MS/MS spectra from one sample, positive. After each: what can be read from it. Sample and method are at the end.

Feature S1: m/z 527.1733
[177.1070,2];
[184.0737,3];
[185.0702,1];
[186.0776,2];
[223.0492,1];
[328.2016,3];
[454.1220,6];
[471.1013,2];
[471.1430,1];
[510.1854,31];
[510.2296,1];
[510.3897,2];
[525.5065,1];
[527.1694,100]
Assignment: Ion formula probably C23H38KO7P2+. Another ion of the same compound would help confirm this. Retention time: 2.2 min.

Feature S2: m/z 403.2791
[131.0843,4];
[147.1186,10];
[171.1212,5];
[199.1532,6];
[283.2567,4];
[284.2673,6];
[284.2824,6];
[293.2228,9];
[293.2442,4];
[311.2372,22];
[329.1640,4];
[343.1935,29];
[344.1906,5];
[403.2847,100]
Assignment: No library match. No formula scored well. Retention time: 2.0 min.

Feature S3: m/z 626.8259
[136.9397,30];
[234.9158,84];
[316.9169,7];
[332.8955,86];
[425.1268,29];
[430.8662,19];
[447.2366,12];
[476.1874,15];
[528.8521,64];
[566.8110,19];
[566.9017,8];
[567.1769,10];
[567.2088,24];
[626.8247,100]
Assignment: Likely inorganic or metal-containing ion. Retention time: 0.5 min.

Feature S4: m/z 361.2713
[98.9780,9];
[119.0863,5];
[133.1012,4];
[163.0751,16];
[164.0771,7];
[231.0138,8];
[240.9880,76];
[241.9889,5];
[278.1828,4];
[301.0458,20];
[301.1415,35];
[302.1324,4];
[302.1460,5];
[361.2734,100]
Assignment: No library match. No formula scored well. Fragments with one fitting formula: 133.1012 C10H13+, 119.0863 C9H11+. Retention time: 1.4 min.

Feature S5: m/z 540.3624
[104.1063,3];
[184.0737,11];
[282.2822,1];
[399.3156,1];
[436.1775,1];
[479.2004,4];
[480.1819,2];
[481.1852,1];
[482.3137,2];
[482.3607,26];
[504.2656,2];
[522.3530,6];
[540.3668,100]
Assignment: Ion formula probably C26H55NO8P+. Retention time: 1.9 min.
Peaks:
- 540.3668 = precursor
- 522.3530 = C26H53NO7P+ (H2O lost)
- 482.3607 = C24H53NO6P+ (C2H2O2 lost)
- 184.0737 = C5H15NO4P+
- 104.1063 = C5H14NO+

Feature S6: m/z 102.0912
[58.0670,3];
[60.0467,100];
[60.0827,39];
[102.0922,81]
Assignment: Ion formula probably C5H12NO+. Retention time: 1.5 min.

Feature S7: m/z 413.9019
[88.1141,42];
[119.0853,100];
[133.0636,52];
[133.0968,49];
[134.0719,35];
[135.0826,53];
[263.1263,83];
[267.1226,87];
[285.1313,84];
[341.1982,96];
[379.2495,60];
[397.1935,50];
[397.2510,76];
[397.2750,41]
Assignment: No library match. No formula scored well. Fragments with one fitting formula: 133.0968 C5H13N2O2+, 119.0853 C9H11+. Retention time: 0.7 min.

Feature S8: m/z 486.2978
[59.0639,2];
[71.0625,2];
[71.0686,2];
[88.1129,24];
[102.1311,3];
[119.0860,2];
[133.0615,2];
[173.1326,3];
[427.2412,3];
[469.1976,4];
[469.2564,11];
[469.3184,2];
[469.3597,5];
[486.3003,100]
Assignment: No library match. No formula scored well. Fragments with one fitting formula: 173.1326 C13H17+, 119.0860 C9H11+, 88.1129 C5H14N+. Retention time: 1.0 min.

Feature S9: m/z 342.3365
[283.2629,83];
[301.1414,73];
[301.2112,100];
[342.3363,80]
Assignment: Composition C21H44NO2+; not identified further. Some main peaks are unassigned, so the spectrum may be mixed. Retention time: 2.3 min.

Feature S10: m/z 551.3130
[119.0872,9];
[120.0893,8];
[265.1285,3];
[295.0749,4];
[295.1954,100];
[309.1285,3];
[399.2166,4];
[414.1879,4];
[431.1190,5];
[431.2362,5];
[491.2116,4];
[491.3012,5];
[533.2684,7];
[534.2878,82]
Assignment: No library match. No formula scored well. Precursor loses NH3 to 534.2878. Retention time: 2.2 min.

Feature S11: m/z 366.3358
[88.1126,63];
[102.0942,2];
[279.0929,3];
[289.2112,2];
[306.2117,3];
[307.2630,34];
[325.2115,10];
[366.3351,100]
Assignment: Ion formula probably C23H44NO2+. Retention time: 1.9 min.
Peaks:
- 366.3351 = precursor
- 307.2630 = C20H35O2+ (C3H9N lost)
- 88.1126 = C5H14N+

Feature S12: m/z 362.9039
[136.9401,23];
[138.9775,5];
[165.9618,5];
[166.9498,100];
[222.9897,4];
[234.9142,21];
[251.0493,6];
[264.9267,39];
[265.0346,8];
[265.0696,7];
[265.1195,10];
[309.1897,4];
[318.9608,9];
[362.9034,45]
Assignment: Likely inorganic or metal-containing ion. Retention time: 0.5 min.

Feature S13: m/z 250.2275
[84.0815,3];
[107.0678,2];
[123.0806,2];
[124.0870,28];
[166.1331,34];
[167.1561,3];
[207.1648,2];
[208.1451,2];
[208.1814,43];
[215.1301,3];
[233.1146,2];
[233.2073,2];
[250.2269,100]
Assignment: C15H28N3+; most likely C15H27N3 as [M+H]+. No structure assigned. Retention time: 1.1 min.
Peaks:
- 250.2269 = precursor
- 208.1814 = C12H22N3+ (C3H6 lost)
- 166.1331 = C9H16N3+ (C6H12 lost)
- 124.0870 = C6H10N3+
- 84.0815 = C5H10N+

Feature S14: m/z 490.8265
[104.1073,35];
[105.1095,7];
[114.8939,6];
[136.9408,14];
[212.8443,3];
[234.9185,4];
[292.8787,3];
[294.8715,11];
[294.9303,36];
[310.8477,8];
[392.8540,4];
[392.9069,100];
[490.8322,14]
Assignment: Likely inorganic or metal-containing ion. Retention time: 0.5 min.

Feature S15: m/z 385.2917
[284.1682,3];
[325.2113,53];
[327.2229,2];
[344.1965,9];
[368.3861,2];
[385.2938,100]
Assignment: Ion formula probably C20H42NaO5+. Another ion of the same compound would help confirm this. Retention time: 1.9 min.

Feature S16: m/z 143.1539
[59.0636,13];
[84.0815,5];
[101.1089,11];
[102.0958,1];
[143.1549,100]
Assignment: Ion formula probably C8H19N2+. Another ion of the same compound would help confirm this. Retention time: 2.2 min.

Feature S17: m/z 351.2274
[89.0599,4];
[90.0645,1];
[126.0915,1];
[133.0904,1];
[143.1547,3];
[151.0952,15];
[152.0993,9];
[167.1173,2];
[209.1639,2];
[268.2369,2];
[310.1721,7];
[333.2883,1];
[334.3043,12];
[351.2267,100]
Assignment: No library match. No formula scored well. Fragments with one fitting formula: 143.1547 C8H19N2+, 89.0599 C4H9O2+. Retention time: 2.3 min.

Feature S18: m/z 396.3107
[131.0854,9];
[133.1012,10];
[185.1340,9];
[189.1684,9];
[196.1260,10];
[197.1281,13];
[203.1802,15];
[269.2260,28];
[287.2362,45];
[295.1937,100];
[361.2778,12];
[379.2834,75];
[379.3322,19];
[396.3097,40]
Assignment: Composition C23H42NO4+; not identified further. Retention time: 2.2 min.
Peaks:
- 396.3097 = precursor
- 379.2834 = C23H39O4+ (NH3 lost)
- 287.2362 = C20H31O+
- 269.2260 = C20H29+
- 203.1802 = C15H23+
- 196.1260 = C15H16+•
- 185.1340 = C14H17+
- 133.1012 = C10H13+
- 131.0854 = C10H11+

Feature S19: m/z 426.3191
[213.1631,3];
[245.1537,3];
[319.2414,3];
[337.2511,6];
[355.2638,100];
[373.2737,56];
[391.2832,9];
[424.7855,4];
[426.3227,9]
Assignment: Tentatively cholic acid, CC(CCC(=O)O)C1CCC2C3C(O)CC4CC(O)CCC4(C)C3CC(O)C12C (C24H40O5, [M+NH4]+). Class: Steroids and steroid derivatives. Retention time: 0.5 min.
Peaks:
- 426.3227 = precursor
- 391.2832 = C24H39O4+ (H2O + NH3 lost)
- 373.2737 = C24H37O3+ (2 H2O + NH3 lost)
- 355.2638 = C24H35O2+ (H9NO3 lost)
- 337.2511 = C24H33O+ (H11NO4 lost)
Ranked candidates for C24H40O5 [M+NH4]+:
- cholic acid, CC(CCC(=O)O)C1CCC2C3C(O)CC4CC(O)CCC4(C)C3CC(O)C12C: 64%
- avicholic acid, CC(CCC(=O)O)C1C(O)CC2C3C(O)CC4CC(O)CCC4(C)C3CCC21C: 4%
- something else: 32%

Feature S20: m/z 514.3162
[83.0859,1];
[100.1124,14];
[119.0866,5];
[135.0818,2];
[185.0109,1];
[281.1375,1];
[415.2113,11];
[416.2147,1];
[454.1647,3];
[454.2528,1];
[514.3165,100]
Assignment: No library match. Ranked ion formulas (unconfirmed): C30H44NO6+ 0.59. Under C30H44NO6+: assigned ions: 415.2113 C24H31O6+, 281.1375 C15H21O5+, 135.0818 C9H11O+, 119.0866 C9H11+, 100.1124 C6H14N+, 83.0859 C6H11+. Retention time: 0.6 min.

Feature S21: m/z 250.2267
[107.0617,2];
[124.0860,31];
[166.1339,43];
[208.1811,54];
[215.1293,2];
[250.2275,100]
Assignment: C15H28N3+; most likely C15H27N3 as [M+H]+. No structure assigned. Retention time: 1.5 min.
Peaks:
- 250.2275 = precursor
- 208.1811 = C12H22N3+ (C3H6 lost)
- 166.1339 = C9H16N3+ (C6H12 lost)
- 124.0860 = C6H10N3+

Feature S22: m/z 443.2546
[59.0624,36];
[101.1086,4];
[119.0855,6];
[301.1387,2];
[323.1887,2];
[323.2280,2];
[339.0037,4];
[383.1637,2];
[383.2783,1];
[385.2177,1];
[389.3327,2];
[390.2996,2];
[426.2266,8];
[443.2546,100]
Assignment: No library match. No formula scored well. Precursor loses NH3 to 426.2266. Fragments with one fitting formula: 119.0855 C9H11+, 101.1086 C5H13N2+. Retention time: 1.0 min.

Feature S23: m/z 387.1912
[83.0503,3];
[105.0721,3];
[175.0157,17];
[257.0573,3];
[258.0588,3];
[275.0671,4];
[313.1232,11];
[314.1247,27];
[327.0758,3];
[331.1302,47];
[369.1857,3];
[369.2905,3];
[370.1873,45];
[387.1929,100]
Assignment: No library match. No formula scored well. Precursor loses C4H8 to 331.1302. Fragments with one fitting formula: 83.0503 C5H7O+. Retention time: 0.8 min.

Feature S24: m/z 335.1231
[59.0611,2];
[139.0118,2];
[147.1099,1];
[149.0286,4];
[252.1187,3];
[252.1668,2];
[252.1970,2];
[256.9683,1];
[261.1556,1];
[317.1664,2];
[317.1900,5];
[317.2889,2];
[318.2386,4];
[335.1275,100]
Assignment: Composition C19H20NaO4+; not identified further. Another ion of the same compound would help confirm this. Retention time: 1.5 min.

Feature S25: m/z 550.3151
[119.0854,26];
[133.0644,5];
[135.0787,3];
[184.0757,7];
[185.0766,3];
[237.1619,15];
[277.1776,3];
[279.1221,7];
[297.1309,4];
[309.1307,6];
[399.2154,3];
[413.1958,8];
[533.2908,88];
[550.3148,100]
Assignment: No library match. Ranked ion formulas (unconfirmed): C25H48N3O8S+ 0.27. Precursor loses NH3 to 533.2908. Fragments with one fitting formula: 119.0854 C9H11+. Retention time: 1.8 min.

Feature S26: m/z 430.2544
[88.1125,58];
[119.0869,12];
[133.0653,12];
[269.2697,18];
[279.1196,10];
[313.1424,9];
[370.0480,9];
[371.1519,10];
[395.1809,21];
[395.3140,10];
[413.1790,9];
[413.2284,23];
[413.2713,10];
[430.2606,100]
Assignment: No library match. No formula scored well. Precursor loses NH3 to 413.2284. Fragments with one fitting formula: 88.1125 C5H14N+. Retention time: 1.0 min.

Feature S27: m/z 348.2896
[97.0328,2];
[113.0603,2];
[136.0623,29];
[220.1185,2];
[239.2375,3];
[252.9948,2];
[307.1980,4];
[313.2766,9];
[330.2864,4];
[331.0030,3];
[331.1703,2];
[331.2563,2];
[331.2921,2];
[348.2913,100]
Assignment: Ion formula probably C22H38NO2+. A better scan would help confirm this. Retention time: 2.0 min.

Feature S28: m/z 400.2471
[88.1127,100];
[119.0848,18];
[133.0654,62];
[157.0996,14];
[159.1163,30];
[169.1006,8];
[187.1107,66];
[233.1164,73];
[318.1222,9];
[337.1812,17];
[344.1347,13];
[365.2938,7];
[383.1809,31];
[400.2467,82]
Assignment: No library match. Ranked ion formulas (unconfirmed): C24H34NO4+ 0.72. Under C24H34NO4+: fragment formulas: 337.1812 C22H25O3+, 233.1164 C14H17O3+, 187.1107 C13H15O+, 169.1006 C13H13+, 159.1163 C12H15+, 133.0654 C9H9O+, 119.0848 C9H11+, 88.1127 C5H14N+. Retention time: 1.0 min.

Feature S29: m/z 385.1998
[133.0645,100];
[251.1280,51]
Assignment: C23H29O5+; most likely C23H28O5 as [M+H]+. No structure assigned. Retention time: 0.9 min.
Peaks:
- 251.1280 = C14H19O4+
- 133.0645 = C9H9O+

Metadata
Source: Mus musculus
Sample metadata: genotype: knockout; method: QTOF positive mode; material: liver; medium: high fat diet for 10 weeks
Dataset: Metabolomics Workbench ST000683 - GNPS - Untargeted Lipidomics for hepatic lipid profile wild type versus knockout
Tags: Metabolomics Workbench, ST000683, MS analysis
